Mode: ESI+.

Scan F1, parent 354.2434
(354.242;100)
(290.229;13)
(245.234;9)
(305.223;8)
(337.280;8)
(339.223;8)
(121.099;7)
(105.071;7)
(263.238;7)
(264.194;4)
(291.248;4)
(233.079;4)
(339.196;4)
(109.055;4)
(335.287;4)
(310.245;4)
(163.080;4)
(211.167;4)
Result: Neutral losses: CH2O2 + H2O to 290.229. Eluted at 5.9 min.

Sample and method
Source: Homo sapiens
Acquired on: maXis
This injection: extract: 80% methanol; treatment: decomposition of donor body outdoors; method: reverse phase C18, positive ESI, maXis II; clinical group: deceased; material: skin swab
Project: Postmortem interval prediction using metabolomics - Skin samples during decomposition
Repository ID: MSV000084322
